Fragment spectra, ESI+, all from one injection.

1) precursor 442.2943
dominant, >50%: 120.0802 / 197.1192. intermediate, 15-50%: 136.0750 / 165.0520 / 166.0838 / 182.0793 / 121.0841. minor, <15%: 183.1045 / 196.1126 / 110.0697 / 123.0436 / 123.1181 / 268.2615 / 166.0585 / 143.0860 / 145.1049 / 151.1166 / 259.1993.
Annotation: Tentatively the lipid FA 18:3 amide of tyrosine (C27H39NO4, [M+H]+). It comes off at 6.1 min.
Annotated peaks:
m/z 197.1192 C14H15N+•
m/z 196.1126 C14H14N+
m/z 183.1045 C13H13N+•
m/z 143.0860 C11H11+
m/z 136.0750 C8H10NO+
m/z 123.0436 C7H7O2+
m/z 120.0802 C8H10N+

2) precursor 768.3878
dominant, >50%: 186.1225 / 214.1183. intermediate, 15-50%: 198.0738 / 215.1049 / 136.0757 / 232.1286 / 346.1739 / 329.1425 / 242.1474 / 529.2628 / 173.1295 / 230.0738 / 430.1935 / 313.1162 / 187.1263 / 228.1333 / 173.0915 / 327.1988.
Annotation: Low-mass fragments fit 173.0915 C7H13N2O3+, 136.0757 C8H10NO+. Often a marker: 136.0757 (tyrosine immonium); isomers are possible. It comes off at 3.8 min.

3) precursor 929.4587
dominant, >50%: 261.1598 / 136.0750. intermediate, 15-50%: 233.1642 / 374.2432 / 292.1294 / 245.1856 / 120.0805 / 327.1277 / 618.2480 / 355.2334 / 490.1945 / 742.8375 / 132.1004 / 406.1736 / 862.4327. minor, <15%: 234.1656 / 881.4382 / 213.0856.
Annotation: Low-mass fragments fit 120.0805 C8H10N+. Often a marker: 120.0805 (phenylalanine immonium); isomers are possible. It comes off at 4.2 min.

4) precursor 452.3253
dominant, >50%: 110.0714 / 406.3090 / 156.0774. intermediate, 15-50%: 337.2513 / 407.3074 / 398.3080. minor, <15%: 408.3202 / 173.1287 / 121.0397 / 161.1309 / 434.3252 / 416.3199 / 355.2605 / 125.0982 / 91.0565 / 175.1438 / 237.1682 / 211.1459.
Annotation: Low-mass fragments fit 173.1287 C8H17N2O2+, 110.0714 C5H8N3+. Often a marker: 110.0714 (histidine immonium); isomers are possible. It comes off at 4.4 min.

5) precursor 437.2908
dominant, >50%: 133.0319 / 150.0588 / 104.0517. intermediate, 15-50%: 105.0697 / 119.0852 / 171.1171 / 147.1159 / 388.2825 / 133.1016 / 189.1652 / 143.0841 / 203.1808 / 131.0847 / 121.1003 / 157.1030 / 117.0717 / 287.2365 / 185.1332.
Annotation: Likely formula C25H41NO3S ([M+H]+, ion C25H42NO3S+). The selected precursor is its M+1 isotope peak. It comes off at 7.6 min.

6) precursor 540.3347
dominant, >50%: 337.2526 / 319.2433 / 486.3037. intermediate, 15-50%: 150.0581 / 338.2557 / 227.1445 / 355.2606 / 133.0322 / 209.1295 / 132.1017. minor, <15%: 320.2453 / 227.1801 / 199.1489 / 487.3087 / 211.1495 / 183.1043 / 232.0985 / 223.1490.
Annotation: Ion formula C29H50NO6S+; adduct and structure open. It comes off at 5.2 min.

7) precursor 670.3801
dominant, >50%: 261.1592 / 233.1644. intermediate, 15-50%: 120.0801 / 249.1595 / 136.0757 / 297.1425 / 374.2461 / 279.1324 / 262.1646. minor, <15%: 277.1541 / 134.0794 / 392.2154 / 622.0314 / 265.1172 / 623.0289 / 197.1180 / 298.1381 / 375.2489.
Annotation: Low-mass fragments fit 136.0757 C8H10NO+, 120.0801 C8H10N+. Often a marker: 136.0757 (tyrosine immonium), 120.0801 (phenylalanine immonium); isomers are possible. It comes off at 4.0 min.

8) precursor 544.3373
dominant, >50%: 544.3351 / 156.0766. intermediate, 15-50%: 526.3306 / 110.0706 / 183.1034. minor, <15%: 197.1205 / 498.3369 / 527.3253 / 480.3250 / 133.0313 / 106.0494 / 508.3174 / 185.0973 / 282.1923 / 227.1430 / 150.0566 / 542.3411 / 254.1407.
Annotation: Likely formula C30H45N3O6 ([M+H]+, ion C30H46N3O6+). Class: Steroids and steroid derivatives. It comes off at 4.0 min.
Annotated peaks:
m/z 544.3351 C30H46N3O6+ precursor
m/z 508.3174 C30H42N3O4+ (2 H2O lost)
m/z 227.1430 C16H19O+
m/z 197.1205 C14H15N+•
m/z 183.1034 C13H13N+•
m/z 156.0766 C6H10N3O2+
m/z 110.0706 C5H8N3+
m/z 106.0494 C3H8NO3+

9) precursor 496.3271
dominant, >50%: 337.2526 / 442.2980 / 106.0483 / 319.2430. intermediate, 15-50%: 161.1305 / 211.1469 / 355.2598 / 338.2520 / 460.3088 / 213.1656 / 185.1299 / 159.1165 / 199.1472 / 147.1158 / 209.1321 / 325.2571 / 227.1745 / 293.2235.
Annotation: Likely Ser-CA, CC(CCC(=O)NC(CO)C(=O)O)C1CCC2C3C(O)CC4CC(O)CCC4(C)C3CC(O)C12C or a close isomer (C27H45NO7, [M+H]+). It comes off at 4.2 min.

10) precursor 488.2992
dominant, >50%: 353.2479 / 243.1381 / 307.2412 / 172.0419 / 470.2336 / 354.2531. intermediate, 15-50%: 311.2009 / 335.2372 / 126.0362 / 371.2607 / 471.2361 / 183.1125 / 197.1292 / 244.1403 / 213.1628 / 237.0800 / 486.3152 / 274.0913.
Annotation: Tentatively glycohyocholic acid, CC(CCC(=O)NCC(=O)O)C1CCC2C3C(O)C(O)C4CC(O)CCC4(C)C3CCC12C or a related isomer (C26H43NO6, [M+Na]+). Another ion of the same compound would help confirm this. It comes off at 4.4 min.
Annotated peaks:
m/z 354.2531 C22H35NaO2+•
m/z 353.2479 C24H33O2+
m/z 335.2372 C24H31O+
m/z 307.2412 C23H31+
m/z 243.1381 C16H19O2+
m/z 213.1628 C16H21+

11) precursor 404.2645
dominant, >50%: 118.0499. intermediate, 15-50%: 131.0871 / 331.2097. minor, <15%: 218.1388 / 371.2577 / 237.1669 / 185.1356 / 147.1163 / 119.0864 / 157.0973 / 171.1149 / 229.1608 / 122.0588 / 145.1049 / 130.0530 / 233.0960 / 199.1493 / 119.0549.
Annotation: Ion formula probably C20H38NO7+. It comes off at 4.2 min.
Annotated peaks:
m/z 218.1388 C10H20NO4+
m/z 147.1163 C11H15+
m/z 119.0864 C9H11+

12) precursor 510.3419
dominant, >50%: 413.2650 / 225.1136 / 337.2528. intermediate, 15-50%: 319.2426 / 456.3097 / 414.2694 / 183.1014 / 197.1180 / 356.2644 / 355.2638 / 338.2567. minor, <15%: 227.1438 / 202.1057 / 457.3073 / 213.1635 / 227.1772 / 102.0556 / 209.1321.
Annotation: Ion formula C28H48NO7+; adduct and structure open. It comes off at 4.8 min.

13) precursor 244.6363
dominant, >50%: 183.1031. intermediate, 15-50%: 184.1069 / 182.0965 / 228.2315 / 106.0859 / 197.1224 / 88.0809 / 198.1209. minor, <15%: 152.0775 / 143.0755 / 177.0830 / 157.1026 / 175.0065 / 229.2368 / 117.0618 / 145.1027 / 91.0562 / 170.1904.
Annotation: Unknown. It comes off at 4.5 min.

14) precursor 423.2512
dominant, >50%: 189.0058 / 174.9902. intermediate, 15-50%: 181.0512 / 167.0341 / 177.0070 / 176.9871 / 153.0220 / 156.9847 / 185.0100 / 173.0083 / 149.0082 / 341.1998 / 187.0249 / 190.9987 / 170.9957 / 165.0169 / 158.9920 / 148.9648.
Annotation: Low-mass fragments fit 173.0083 C6H5O6+. It comes off at 8.9 min.

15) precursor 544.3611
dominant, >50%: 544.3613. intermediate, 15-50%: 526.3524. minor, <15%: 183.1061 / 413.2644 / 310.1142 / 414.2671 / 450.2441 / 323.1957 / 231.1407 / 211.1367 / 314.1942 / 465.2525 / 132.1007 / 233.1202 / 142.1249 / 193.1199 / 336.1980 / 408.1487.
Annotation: Ion formula probably C30H51NNaO6+. It comes off at 5.5 min.

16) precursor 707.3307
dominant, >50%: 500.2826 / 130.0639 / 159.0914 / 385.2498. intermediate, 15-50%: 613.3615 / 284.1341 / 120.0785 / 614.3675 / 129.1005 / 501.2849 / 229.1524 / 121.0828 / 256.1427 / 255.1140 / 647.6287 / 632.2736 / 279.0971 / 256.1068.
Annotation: Low-mass fragments fit 159.0914 C10H11N2+. Often a marker: 159.0914 (tryptophan immonium); isomers are possible. It comes off at 4.2 min.

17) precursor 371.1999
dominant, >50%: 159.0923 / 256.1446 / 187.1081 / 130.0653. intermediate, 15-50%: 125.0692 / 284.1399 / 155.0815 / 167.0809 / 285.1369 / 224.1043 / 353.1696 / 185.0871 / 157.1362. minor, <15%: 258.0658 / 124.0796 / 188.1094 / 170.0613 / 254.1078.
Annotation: Low-mass fragments fit 167.0809 C8H11N2O2+, 155.0815 C7H11N2O2+, 130.0653 C9H8N+. Often a marker: 130.0653 (indole methylene); isomers are possible. It comes off at 3.6 min.

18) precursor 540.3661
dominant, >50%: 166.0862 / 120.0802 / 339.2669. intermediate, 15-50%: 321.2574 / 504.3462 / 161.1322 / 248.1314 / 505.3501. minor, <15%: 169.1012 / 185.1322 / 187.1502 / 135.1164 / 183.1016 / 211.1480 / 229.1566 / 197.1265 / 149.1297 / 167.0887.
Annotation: [M+H]+ of C33H49NO5; best candidate, uncertain: Phe-DCA, CC(CCC(=O)NC(Cc1ccccc1)C(=O)O)C1CCC2C3CCC4CC(O)CCC4(C)C3CC(O)C12C. Class: Steroids and steroid derivatives. It comes off at 5.7 min.
Ranked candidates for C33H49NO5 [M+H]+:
Phe-DCA, CC(CCC(=O)NC(Cc1ccccc1)C(=O)O)C1CCC2C3CCC4CC(O)CCC4(C)C3CC(O)C12C, p=70%
Phenylalanine conjugated chenodeoxycholic acid, CC(CCC(=O)NC(Cc1ccccc1)C(=O)O)C1CCC2C3C(O)CC4CC(O)CCC4(C)C3CCC12C, p=4%
other, p=26%
Annotated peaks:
m/z 504.3462 C33H46NO3+ (2 H2O lost)
m/z 339.2669 C24H35O+
m/z 321.2574 C24H33+
m/z 211.1480 C16H19+
m/z 185.1322 C14H17+
m/z 183.1016 C10H15O3+
m/z 169.1012 C13H13+
m/z 166.0862 C9H12NO2+
m/z 161.1322 C12H17+
m/z 135.1164 C10H15+
m/z 120.0802 C8H10N+

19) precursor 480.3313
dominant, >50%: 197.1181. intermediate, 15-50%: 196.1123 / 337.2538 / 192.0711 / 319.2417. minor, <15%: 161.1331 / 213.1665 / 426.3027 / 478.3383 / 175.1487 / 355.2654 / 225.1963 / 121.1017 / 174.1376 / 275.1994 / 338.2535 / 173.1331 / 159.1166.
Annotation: Ion formula C27H46NO6+; adduct and structure open. It comes off at 4.5 min.

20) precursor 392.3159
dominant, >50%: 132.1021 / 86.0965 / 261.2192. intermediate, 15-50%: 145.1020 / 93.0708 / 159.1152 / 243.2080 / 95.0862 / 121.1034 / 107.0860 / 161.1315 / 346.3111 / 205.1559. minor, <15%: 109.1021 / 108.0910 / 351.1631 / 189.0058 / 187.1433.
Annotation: Ion formula C24H42NO3+; adduct and structure open. This scan alone may not settle the call. It comes off at 6.7 min.

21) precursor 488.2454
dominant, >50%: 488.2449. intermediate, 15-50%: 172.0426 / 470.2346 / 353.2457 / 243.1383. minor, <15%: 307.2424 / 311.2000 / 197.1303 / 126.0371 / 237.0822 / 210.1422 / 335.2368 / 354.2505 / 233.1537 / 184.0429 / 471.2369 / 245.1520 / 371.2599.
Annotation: Precursor loses H2O to 470.2346. It comes off at 4.4 min.

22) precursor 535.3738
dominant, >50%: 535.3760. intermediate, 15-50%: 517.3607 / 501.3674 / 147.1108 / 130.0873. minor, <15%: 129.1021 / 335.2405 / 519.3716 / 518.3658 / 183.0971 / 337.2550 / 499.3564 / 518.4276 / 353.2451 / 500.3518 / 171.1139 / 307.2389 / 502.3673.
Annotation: Ion formula C30H51N2O6+; adduct and structure open. It comes off at 4.1 min.

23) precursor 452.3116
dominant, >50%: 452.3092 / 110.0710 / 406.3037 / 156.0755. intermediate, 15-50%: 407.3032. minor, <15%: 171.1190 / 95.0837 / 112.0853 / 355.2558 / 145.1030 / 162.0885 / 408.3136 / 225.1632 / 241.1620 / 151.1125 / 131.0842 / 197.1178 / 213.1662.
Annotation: Likely formula C24H41N3O5 ([M+H]+, ion C24H42N3O5+). It comes off at 4.6 min.

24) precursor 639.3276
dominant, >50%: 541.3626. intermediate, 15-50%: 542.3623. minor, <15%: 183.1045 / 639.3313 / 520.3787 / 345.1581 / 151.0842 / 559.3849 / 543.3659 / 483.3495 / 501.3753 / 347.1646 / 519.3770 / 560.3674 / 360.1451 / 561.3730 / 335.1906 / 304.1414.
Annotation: Ion formula C30H52N2NaO9S+; adduct and structure open. Another ion of the same compound would help confirm this. It comes off at 4.2 min.

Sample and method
Organism: Mus musculus
MS platform: impact
Study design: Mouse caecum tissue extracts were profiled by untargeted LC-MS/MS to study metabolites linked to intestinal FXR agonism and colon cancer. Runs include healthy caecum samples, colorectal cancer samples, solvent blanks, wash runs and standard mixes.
Sample metadata: material: caecum tissue; method: C18 RP-UHPLC, Bruker Maxis Impact, positive ESI; extract: methanol-water (1:1); health: healthy
Data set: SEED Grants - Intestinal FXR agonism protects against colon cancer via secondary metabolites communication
Keywords: SEED Grants, Mouse, GNPS, Metabolomics
